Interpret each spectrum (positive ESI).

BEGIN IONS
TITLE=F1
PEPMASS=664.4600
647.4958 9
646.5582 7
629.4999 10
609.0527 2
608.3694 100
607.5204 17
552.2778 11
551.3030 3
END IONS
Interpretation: Tentative composition C42H64O4P+. The selected precursor is its M+1 isotope peak. Retention 21.8 min.

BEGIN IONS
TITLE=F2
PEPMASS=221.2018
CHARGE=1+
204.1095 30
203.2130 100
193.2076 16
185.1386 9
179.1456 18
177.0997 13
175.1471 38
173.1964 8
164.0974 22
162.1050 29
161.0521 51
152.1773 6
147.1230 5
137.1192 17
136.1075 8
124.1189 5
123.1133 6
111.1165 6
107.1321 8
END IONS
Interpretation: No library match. No confident formula. Neutral losses: CO to 193.2076. Fragments with one fitting formula: 111.1165 C8H15+. Retention 28.3 min.

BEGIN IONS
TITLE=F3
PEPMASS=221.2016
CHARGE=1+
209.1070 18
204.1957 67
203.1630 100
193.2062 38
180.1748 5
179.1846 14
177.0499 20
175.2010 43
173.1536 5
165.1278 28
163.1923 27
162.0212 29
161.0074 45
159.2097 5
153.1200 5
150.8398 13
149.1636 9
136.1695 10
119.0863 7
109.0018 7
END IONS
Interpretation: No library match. No confident formula. Neutral losses: CO to 193.2062. Fragments with one fitting formula: 119.0863 C9H11+. Retention 25.7 min.

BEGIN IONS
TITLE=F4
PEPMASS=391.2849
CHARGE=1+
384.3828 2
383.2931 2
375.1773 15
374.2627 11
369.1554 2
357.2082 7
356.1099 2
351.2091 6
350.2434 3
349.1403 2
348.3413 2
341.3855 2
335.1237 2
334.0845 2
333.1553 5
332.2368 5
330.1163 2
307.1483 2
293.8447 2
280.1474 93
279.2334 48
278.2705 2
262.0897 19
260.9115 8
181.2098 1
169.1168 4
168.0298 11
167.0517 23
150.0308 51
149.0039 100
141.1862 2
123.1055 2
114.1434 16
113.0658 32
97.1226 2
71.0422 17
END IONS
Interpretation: Tentative composition C24H39O4+. A better scan would help confirm this. Some main peaks are unassigned, so the spectrum may be mixed. Retention 22.0 min.

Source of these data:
MS platform: LTQ Velos ETD
Sample: run type: blank; method: lipidomics LC-MS/MS positive mode
Study: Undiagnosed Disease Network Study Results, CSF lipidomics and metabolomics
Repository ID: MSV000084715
